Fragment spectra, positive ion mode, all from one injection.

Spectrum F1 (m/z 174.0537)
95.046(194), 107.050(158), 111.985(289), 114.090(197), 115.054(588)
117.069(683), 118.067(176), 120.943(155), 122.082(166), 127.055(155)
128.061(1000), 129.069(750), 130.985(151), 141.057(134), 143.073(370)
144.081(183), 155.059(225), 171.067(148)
Ion formula probably C10H8NO2+. Some main peaks are unassigned, so the spectrum may be mixed. RT 114 s.

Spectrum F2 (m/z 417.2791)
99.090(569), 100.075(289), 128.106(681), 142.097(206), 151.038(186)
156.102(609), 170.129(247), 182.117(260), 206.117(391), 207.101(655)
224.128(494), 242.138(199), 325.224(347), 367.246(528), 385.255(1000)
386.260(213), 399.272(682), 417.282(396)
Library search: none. Ranked ion formulas (unconfirmed): C18H37N6O5+, score 0.32. Neutral losses: H2O to 399.272, CH4O to 385.255. Small ions: 99.090 C5H11N2+. RT 209 s.

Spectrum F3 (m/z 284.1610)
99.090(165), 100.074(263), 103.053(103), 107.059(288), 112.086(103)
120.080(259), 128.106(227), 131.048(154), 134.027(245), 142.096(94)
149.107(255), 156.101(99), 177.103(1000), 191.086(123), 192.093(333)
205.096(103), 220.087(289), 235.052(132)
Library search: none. Ranked ion formulas (unconfirmed): C11H27NO5P+, score 0.16; C10H26N3O4S+, score 0.10. Small ions: 99.090 C5H11N2+. RT 210 s.

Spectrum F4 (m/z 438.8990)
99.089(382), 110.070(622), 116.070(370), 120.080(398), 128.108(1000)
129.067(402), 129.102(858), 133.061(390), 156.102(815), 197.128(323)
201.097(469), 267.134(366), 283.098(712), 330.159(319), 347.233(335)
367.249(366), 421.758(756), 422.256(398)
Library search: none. No formula scored well. Small ions: 116.070 C5H10NO2+, 99.089 C5H11N2+. RT 223 s.

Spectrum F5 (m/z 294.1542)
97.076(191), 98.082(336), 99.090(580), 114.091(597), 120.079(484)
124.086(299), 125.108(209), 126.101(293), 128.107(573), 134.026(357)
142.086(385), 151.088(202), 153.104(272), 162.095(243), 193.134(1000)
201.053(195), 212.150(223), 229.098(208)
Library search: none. No formula scored well. Neutral losses: C6H12O6 to 114.091. Small ions: 125.108 C7H13N2+, 99.090 C5H11N2+. RT 230 s.

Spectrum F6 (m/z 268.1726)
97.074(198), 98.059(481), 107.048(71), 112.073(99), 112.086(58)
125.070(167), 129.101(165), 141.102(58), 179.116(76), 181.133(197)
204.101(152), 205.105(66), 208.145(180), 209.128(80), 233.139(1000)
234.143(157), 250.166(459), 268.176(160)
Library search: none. Ranked ion formulas (unconfirmed): C11H26NO6+, score 0.14. RT 234 s.

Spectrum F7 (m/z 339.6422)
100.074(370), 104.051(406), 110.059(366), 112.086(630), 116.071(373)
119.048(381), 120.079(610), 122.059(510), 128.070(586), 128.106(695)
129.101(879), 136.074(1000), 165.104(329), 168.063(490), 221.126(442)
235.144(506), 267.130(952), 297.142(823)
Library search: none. No formula scored well. Small ions: 116.071 C5H10NO2+. RT 241 s.

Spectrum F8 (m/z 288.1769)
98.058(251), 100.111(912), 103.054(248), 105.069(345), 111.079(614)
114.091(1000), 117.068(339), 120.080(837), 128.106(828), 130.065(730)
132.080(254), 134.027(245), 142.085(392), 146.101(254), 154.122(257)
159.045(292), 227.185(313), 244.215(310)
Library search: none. Ranked ion formulas (unconfirmed): C14H26NO5+, score 0.40. Small ions: 100.111 C6H14N+. RT 295 s.

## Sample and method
Source: Photorhabdus or Xenorhabdus
Instrument: impact
Preparation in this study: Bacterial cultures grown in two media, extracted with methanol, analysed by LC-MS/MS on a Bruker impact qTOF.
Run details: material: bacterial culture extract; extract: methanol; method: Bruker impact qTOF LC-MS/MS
Data set: PhotoXeno Thai screen
